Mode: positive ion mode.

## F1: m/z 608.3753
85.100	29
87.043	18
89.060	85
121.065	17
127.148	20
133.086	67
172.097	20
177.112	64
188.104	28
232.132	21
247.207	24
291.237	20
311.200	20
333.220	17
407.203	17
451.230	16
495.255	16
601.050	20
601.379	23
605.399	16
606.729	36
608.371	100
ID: Small ions: 127.148 C9H19+, 89.060 C4H9O2+, 87.043 C4H7O2+. Possible markers: 89.060 (polyethylene glycol unit). No confident formula. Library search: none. Elutes at 369 s.

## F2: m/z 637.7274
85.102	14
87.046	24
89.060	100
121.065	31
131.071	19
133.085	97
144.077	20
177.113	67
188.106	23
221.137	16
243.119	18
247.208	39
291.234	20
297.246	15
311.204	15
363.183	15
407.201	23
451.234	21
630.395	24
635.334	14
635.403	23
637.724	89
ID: Small ions: 144.077 C5H10N3O2+, 89.060 C4H9O2+, 85.102 C6H13+. Possible markers: 89.060 (polyethylene glycol unit). No confident formula. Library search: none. Elutes at 370 s.

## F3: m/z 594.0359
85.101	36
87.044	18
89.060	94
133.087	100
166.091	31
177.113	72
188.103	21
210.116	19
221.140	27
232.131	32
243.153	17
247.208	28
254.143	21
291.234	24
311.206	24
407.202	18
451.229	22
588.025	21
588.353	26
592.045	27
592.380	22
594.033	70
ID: Small ions: 133.087 C6H13O3+, 89.060 C4H9O2+, 87.044 C4H7O2+, 85.101 C6H13+. Possible markers: 133.087 (polyethylene glycol unit), 89.060 (polyethylene glycol unit). No confident formula. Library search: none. Elutes at 370 s.

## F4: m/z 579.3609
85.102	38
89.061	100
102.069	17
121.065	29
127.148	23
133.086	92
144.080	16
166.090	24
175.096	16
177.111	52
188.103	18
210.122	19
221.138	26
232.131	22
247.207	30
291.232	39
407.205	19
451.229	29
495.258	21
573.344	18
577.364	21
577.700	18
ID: Small ions: 127.148 C9H19+, 89.061 C4H9O2+, 85.102 C6H13+. Possible markers: 89.061 (polyethylene glycol unit). No confident formula. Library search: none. Elutes at 370 s.

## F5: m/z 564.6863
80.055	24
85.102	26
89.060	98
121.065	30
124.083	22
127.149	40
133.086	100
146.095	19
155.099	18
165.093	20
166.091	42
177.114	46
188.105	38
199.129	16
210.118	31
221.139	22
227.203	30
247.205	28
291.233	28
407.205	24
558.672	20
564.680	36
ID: Small ions: 165.093 C10H13O2+, 127.149 C9H19+, 89.060 C4H9O2+, 85.102 C6H13+. Possible markers: 89.060 (polyethylene glycol unit). No confident formula. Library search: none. Elutes at 370 s.

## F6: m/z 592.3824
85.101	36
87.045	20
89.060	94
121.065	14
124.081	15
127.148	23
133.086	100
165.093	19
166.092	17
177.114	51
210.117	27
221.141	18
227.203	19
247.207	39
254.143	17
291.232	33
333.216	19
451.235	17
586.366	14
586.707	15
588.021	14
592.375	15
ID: Small ions: 127.148 C9H19+, 89.060 C4H9O2+, 87.045 C4H7O2+, 85.101 C6H13+. Possible markers: 89.060 (polyethylene glycol unit). No confident formula. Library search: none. Elutes at 371 s.

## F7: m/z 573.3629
80.055	13
85.102	27	C6H13+
87.044	24	C4H7O2+
89.060	89	C4H9O2+
117.092	12	C6H13O2+
121.065	30	C8H9O+
124.083	20
127.149	22	C9H19+
133.086	100	C6H13O3+
165.091	24	C10H13O2+
177.113	88	C8H17O4+
199.125	20
210.120	14
221.138	29	C10H21O5+
227.200	12
247.206	30	C17H27O+
254.141	13
265.166	22	C12H25O6+
291.230	20
407.202	14
451.232	22
571.350	18
ID: Likely formula C30H52O10 ([M+H]+, ion C30H53O10+). Elutes at 371 s.

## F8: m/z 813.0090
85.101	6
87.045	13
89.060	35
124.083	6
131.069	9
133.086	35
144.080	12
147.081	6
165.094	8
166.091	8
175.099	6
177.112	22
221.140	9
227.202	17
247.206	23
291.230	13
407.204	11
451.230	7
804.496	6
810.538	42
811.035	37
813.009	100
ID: Small ions: 89.060 C4H9O2+, 87.045 C4H7O2+, 85.101 C6H13+. Possible markers: 89.060 (polyethylene glycol unit). No confident formula. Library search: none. Elutes at 371 s.

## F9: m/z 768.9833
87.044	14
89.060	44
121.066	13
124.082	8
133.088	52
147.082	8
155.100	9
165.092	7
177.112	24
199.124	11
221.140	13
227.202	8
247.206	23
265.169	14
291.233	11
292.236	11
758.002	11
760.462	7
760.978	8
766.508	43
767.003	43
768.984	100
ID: Small ions: 121.066 C8H9O+, 89.060 C4H9O2+, 87.044 C4H7O2+. Possible markers: 89.060 (polyethylene glycol unit). No confident formula. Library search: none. Elutes at 371 s.

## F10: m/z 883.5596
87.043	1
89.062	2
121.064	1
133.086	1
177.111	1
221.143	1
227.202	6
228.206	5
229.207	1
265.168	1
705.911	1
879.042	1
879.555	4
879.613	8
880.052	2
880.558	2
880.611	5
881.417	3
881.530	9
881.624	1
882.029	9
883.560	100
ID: Tentative composition C42H84NaO17+. Elutes at 372 s.

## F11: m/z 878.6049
87.046	1
89.061	10	C4H9O2+
133.086	20	C6H13O3+
144.077	1
177.113	7	C8H17O4+
227.202	100	C14H27O2+
228.205	17
229.207	3
243.124	1
247.204	2
248.204	1
271.229	3
291.222	2
539.283	1
683.383	2
861.564	2
862.573	2
863.581	1
875.541	1
876.571	4
877.070	6
878.605	50	C42H88NO17+ (precursor)
ID: Likely CCCCCCCCCCCC(=O)OCCOCCOCCOCCOCCOCCOCCOCCOCCOCCOCCOCCOCCOCCOCCO or a close isomer (C42H84O17, [M+NH4]+). Class: Fatty Acyls. Elutes at 372 s.
Ranked candidates for C42H84O17 [M+NH4]+: CCCCCCCCCCCC(=O)OCCOCCOCCOCCOCCOCCOCCOCCOCCOCCOCCOCCOCCOCCOCCO: 75%; not listed: 25%

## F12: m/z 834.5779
87.044	3
89.060	11	C4H9O2+
102.067	1
117.091	1
133.087	12	C6H13O3+
134.090	2
166.093	1
175.096	2
177.112	7
227.202	100	C14H27O2+
228.205	18
229.208	2
247.206	5	C17H27O+
283.177	2
291.232	6	C19H31O2+
451.231	2
639.353	3
817.557	3
818.557	1
832.545	8
833.053	7
834.578	46	C40H84NO16+ (precursor)
ID: Likely CCCCCCCCCCCC(=O)OCCOCCOCCOCCOCCOCCOCCOCCOCCOCCOCCOCCOCCOCCO or a close isomer (C40H80O16, [M+NH4]+). Class: Fatty Acyls. Elutes at 372 s.
Ranked candidates for C40H80O16 [M+NH4]+: CCCCCCCCCCCC(=O)OCCOCCOCCOCCOCCOCCOCCOCCOCCOCCOCCOCCOCCOCCO: 76%; not listed: 24%

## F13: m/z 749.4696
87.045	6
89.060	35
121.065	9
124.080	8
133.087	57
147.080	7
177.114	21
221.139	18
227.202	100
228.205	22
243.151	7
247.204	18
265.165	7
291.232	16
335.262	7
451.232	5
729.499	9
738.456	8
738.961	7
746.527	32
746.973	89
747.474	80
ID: Small ions: 133.087 C6H13O3+, 89.060 C4H9O2+, 87.045 C4H7O2+. Possible markers: 133.087 (polyethylene glycol unit), 89.060 (polyethylene glycol unit). No confident formula. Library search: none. Elutes at 372 s.

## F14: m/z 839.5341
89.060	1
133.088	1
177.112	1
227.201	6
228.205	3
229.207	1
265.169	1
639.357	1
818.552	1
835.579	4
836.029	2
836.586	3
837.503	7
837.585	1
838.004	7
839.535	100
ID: Tentative composition C40H80NaO16+. Elutes at 373 s.

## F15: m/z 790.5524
87.044	2
89.060	8	C4H9O2+
117.091	1
131.075	1
133.087	12	C6H13O3+
134.091	2
177.114	5	C8H17O4+
221.141	1
227.202	100	C14H27O2+
228.205	16
229.209	2
247.205	1
265.166	1
271.228	2
291.232	2
595.331	1
773.527	3
774.524	2
788.522	3
789.021	2
790.553	43	C38H80NO15+ (precursor)
ID: Likely CCCCCCCCCCCC(=O)OCCOCCOCCOCCOCCOCCOCCOCCOCCOCCOCCOCCOCCO or a close isomer (C38H76O15, [M+NH4]+). Class: Fatty Acyls. Elutes at 374 s.
Ranked candidates for C38H76O15 [M+NH4]+: CCCCCCCCCCCC(=O)OCCOCCOCCOCCOCCOCCOCCOCCOCCOCCOCCOCCOCCO: 74%; not listed: 26%

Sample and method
Species: Homo sapiens
Mass spectrometer: maXis
Study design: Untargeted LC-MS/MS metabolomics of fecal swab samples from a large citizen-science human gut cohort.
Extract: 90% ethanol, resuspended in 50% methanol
Material: feces
Clinical group: unhealthy (not otherwise specified)
Project: AmericanGut3K dataset
Tags: Fecal
Repository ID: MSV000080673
